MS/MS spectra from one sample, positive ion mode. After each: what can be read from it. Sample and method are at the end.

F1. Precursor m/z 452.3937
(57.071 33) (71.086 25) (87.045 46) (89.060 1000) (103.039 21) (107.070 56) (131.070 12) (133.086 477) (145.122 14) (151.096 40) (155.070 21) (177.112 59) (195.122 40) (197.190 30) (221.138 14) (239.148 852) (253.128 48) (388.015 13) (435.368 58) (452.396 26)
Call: Likely CCCCCCCCCCCCCCOCCOCCOCCOCCOCCO or a close isomer (C24H50O6, [M+NH4]+). Class: Organooxygen compounds. RT = 454 s.
Annotated peaks: 452.396 precursor; 435.368 C24H51O6+ (loss of NH3); 239.148 C10H23O6+; 151.096 C6H15O4+; 107.070 C4H11O3+; 87.045 C4H7O2+
Candidates for C24H50O6 [M+NH4]+, with the chance of each: CCCCCCCCCCCCCCOCCOCCOCCOCCOCCO (0.75); not listed (0.25)

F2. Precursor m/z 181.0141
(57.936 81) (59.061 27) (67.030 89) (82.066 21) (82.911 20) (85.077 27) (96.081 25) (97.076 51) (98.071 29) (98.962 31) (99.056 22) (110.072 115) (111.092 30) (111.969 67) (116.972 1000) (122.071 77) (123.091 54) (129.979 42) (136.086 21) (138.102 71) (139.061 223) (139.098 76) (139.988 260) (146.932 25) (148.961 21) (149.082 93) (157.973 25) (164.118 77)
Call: Probably not a sample metabolite as such: nickel adduct ion, NiC6H9N3+. RT = 454 s

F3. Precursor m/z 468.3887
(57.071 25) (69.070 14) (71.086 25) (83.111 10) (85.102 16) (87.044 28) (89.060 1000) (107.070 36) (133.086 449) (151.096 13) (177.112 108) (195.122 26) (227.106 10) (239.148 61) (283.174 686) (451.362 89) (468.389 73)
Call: Likely formula C24H50O7 ([M+NH4]+, ion C24H54NO7+). Class: Organooxygen compounds. RT = 454 s.
Annotated peaks: 468.389 precursor; 451.362 C24H51O7+ (loss of NH3); 239.148 C10H23O6+
Candidates for C24H50O7 [M+NH4]+, with the chance of each: Hexaethylene glycol monododecyl ether, CCCCCCCCCCCCOCCOCCOCCOCCOCCOCCO (0.38); CCCCCCCCCCC(C)OCCOCCOCCOCCOCCOCCO (in silico) (0.05); not listed (0.57)

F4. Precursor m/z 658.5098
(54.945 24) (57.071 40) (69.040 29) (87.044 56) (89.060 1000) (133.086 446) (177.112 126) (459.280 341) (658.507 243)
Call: Likely formula C33H68O11 ([M+NH4]+, ion C33H72NO11+). Class: Organooxygen compounds. RT = 454 s.
Annotated peaks: 658.507 precursor; 459.280 C20H43O11+; 177.112 C8H17O4+; 133.086 C6H13O3+; 89.060 C4H9O2+; 87.044 C4H7O2+
Candidates for C33H68O11 [M+NH4]+, with the chance of each: C13-Alcohol-10-ethoxylate, CCCCCCCCCCCCCOCCOCCOCCOCCOCCOCCOCCOCCOCCOCCO (0.23); CCCCCCCCCCCC(C)OCCOCCOCCOCCOCCOCCOCCOCCOCCOCCO (0.20); CC(C)CCCCCCCCCCOCCOCCOCCOCCOCCOCCOCCOCCOCCOCCO (0.05); not listed (0.52)

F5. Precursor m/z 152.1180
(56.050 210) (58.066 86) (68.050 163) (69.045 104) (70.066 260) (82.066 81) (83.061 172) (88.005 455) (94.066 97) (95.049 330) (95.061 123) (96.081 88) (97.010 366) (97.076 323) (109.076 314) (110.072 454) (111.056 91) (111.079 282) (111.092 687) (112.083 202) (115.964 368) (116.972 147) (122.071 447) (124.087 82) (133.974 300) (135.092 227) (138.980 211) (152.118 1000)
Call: Ion formula probably C8H14N3+. This spectrum alone may not be enough to confirm it. RT = 455 s.
Annotated peaks: 152.118 precursor; 135.092 C8H11N2+ (loss of NH3); 124.087 C6H10N3+ (loss of C2H4); 122.071 C6H8N3+ (loss of C2H6); 111.092 C6H11N2+ (loss of C2H3N); 110.072 C5H8N3+ (loss of C3H6); 109.076 C6H9N2+ (loss of C2H5N); 97.076 C5H9N2+ (loss of C3H5N); 96.081 C6H10N+ (loss of C2H4N2); 95.061 C5H7N2+ (loss of C3H7N); 94.066 C6H8N+ (loss of C2H6N2); 83.061 C4H7N2+ (loss of C4H7N); 82.066 C5H8N+ (loss of C3H6N2); 70.066 C4H8N+ (loss of C4H6N2); 69.045 C3H5N2+ (loss of C5H9N); 68.050 C4H6N+ (loss of C4H8N2); 58.066 C3H8N+ (loss of C5H6N2); 56.050 C3H6N+ (loss of C5H8N2)

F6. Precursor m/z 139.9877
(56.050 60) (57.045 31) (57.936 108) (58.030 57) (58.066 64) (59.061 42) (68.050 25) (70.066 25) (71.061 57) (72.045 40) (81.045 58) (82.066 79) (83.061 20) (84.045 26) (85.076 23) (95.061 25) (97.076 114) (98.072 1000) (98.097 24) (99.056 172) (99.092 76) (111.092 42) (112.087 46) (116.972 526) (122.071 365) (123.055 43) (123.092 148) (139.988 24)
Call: Unassigned. RT = 455 s

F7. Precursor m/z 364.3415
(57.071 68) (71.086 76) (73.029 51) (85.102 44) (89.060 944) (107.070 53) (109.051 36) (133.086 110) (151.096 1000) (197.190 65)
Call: Tentatively 2-[2-(2-tetradecoxyethoxy)ethoxy]ethanol, CCCCCCCCCCCCCCOCCOCCOCCO or a related isomer (C20H42O4, [M+NH4]+). Class: Organooxygen compounds. RT = 455 s.
Annotated peaks: 197.190 C13H25O+; 151.096 C6H15O4+; 107.070 C4H11O3+; 85.102 C6H13+; 73.029 C3H5O2+; 71.086 C5H11+; 57.071 C4H9+
Candidates for C20H42O4 [M+NH4]+, with the chance of each: 2-[2-(2-tetradecoxyethoxy)ethoxy]ethanol, CCCCCCCCCCCCCCOCCOCCOCCO (0.59); not listed (0.41)

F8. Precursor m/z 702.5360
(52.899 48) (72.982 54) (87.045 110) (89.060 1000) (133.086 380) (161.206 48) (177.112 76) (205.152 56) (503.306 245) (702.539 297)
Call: Likely formula C35H72O12 ([M+NH4]+, ion C35H76NO12+). Class: Organooxygen compounds. RT = 456 s.
Annotated peaks: 702.539 precursor; 503.306 C22H47O12+; 177.112 C8H17O4+; 133.086 C6H13O3+; 89.060 C4H9O2+; 87.045 C4H7O2+
Candidates for C35H72O12 [M+NH4]+, with the chance of each: CCCCCCCCCCCCCOCCOCCOCCOCCOCCOCCOCCOCCOCCOCCOCCO (0.46); CC(C)CCCCCCCCCCOCCOCCOCCOCCOCCOCCOCCOCCOCCOCCOCCO (0.04); not listed (0.50)

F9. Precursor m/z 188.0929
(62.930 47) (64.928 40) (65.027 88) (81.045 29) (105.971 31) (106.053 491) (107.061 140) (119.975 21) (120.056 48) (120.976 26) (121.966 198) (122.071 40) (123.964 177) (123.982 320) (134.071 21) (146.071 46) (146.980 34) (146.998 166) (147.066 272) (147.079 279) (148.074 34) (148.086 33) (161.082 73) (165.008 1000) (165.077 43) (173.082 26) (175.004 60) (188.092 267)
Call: The ion is C9H10N5+. A better scan would help confirm this. Some main peaks are unassigned, so the spectrum may be mixed. RT = 456 s

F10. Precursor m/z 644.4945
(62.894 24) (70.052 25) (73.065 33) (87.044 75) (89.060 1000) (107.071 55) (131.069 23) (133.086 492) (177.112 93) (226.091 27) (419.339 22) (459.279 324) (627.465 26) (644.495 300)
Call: Likely formula C32H66O11 ([M+NH4]+, ion C32H70NO11+). Class: Organooxygen compounds. RT = 456 s.
Annotated peaks: 644.495 precursor; 459.279 C20H43O11+; 177.112 C8H17O4+; 133.086 C6H13O3+; 107.071 C4H11O3+; 89.060 C4H9O2+; 87.044 C4H7O2+
Candidates for C32H66O11 [M+NH4]+, with the chance of each: CCCCCCCCCCCCOCCOCCOCCOCCOCCOCCOCCOCCOCCOCCO (0.37); CC(C)CC(C)CC(CC(C)C)OCCOCCOCCOCCOCCOCCOCCOCCOCCOCCO (0.06); CCCCCCCCCCC(C)OCCOCCOCCOCCOCCOCCOCCOCCOCCOCCO (in silico) (0.04); not listed (0.53)

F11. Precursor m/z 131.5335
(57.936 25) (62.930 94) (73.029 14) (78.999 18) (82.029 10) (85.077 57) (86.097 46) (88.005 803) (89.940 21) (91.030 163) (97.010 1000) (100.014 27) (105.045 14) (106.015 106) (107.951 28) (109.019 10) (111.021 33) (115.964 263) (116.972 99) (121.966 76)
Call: Not annotated. RT = 457 s

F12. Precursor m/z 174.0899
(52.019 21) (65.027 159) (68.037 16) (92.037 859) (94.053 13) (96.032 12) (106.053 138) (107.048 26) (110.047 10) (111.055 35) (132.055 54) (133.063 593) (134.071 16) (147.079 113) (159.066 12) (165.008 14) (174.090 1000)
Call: Losses from the precursor: HCN to 147.079. Low-mass fragments fit 132.055 C7H6N3+. RT = 457 s

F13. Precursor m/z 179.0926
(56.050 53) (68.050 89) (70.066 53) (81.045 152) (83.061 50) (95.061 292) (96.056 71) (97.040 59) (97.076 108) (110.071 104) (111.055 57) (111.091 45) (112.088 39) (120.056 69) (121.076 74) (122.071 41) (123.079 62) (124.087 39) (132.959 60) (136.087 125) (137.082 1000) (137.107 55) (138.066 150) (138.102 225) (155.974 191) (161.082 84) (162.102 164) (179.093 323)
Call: Likely formula C8H10N4O ([M+H]+, ion C8H11N4O+). RT = 457 s.
Annotated peaks: 179.093 precursor; 161.082 C8H9N4+ (loss of H2O); 138.066 C6H8N3O+ (loss of C2H3N); 137.082 C6H9N4+ (loss of C2H2O); 136.087 C7H10N3+ (loss of HNCO); 122.071 C6H8N3+ (loss of C2H3NO); 121.076 C7H9N2+ (loss of CH2N2O); 120.056 C6H6N3+ (loss of C2H5NO); 111.091 C6H11N2+ (loss of C2N2O); 111.055 C5H7N2O+ (loss of C3H4N2); 110.071 C5H8N3+ (loss of C3H3NO); 97.076 C5H9N2+ (loss of C3H2N2O); 97.040 C4H5N2O+ (loss of C4H6N2); 96.056 C4H6N3+ (loss of C4H5NO); 95.061 C5H7N2+ (loss of C3H4N2O); 83.061 C4H7N2+ (loss of C4H4N2O); 81.045 C4H5N2+ (loss of C4H6N2O); 70.066 C4H8N+; 68.050 C4H6N+; 56.050 C3H6N+

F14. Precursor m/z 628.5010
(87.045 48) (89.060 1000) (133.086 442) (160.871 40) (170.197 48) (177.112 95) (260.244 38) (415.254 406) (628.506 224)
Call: Tentatively CCCCCCCCCCCCCCOCCOCCOCCOCCOCCOCCOCCOCCOCCO or a related isomer (C32H66O10, [M+NH4]+). Class: Organooxygen compounds. RT = 458 s.
Annotated peaks: 628.506 precursor; 415.254 C18H39O10+; 177.112 C8H17O4+; 133.086 C6H13O3+; 89.060 C4H9O2+; 87.045 C4H7O2+
Candidates for C32H66O10 [M+NH4]+, with the chance of each: CCCCCCCCCCCCCCOCCOCCOCCOCCOCCOCCOCCOCCOCCO (0.66); not listed (0.34)

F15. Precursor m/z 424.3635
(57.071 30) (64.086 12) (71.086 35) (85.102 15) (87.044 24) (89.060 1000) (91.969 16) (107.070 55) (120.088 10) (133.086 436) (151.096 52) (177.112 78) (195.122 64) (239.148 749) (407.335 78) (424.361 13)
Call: Likely Laureth-5, CCCCCCCCCCCCOCCOCCOCCOCCOCCO or a close isomer (C22H46O6, [M+NH4]+). Class: Organooxygen compounds. RT = 459 s.
Annotated peaks: 424.361 precursor; 151.096 C6H15O4+; 107.070 C4H11O3+
Candidates for C22H46O6 [M+NH4]+, with the chance of each: Laureth-5, CCCCCCCCCCCCOCCOCCOCCOCCOCCO (0.49); CCCCCCCCCCC(C)OCCOCCOCCOCCOCCO (0.17); CCCCCCCCCC(CC)OCCOCCOCCOCCOCCO (0.09); CCCCCCCC(CCCC)OCCOCCOCCOCCOCCO (0.04); not listed (0.21)

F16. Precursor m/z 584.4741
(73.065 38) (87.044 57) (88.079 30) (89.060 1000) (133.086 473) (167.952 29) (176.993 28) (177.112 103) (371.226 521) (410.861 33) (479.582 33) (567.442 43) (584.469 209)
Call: Tentatively CCCCCCCCCCCCCCOCCOCCOCCOCCOCCOCCOCCOCCO or a related isomer (C30H62O9, [M+NH4]+). Class: Organooxygen compounds. RT = 459 s.
Annotated peaks: 584.469 precursor; 177.112 C8H17O4+; 133.086 C6H13O3+; 89.060 C4H9O2+; 87.044 C4H7O2+
Candidates for C30H62O9 [M+NH4]+, with the chance of each: CCCCCCCCCCCCCCOCCOCCOCCOCCOCCOCCOCCOCCO (0.59); not listed (0.41)

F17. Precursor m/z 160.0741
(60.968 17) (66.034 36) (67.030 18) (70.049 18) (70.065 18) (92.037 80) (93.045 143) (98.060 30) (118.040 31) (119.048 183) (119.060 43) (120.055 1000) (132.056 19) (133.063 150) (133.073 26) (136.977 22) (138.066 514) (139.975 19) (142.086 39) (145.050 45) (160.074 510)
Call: Losses from the precursor: HCN to 133.063. Low-mass fragments fit 120.055 C6H6N3+, 93.045 C5H5N2+. RT = 460 s

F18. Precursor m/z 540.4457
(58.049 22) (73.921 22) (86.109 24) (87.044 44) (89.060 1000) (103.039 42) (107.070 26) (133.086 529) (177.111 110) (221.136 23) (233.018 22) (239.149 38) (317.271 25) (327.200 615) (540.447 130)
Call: Tentatively CCCCCCCCCCCCCCOCCOCCOCCOCCOCCOCCOCCO or a related isomer (C28H58O8, [M+NH4]+). Class: Organooxygen compounds. RT = 461 s.
Annotated peaks: 540.447 precursor; 103.039 C4H7O3+; 87.044 C4H7O2+
Candidates for C28H58O8 [M+NH4]+, with the chance of each: CCCCCCCCCCCCCCOCCOCCOCCOCCOCCOCCOCCO (0.61); not listed (0.39)

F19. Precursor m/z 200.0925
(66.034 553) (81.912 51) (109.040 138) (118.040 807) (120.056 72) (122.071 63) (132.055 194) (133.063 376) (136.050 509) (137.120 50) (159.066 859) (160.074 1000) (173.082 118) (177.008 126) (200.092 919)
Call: Losses from the precursor: HCN to 173.082. Low-mass fragments fit 132.055 C7H6N3+, 122.071 C6H8N3+, 120.056 C6H6N3+, 118.040 C6H4N3+, 66.034 C4H4N+. RT = 461 s

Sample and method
Organism: Solanum tuberosum
Acquired on: Orbitrap
Extract: methanol with 1% acetic acid
Material: tuber skin (periderm)
Tags: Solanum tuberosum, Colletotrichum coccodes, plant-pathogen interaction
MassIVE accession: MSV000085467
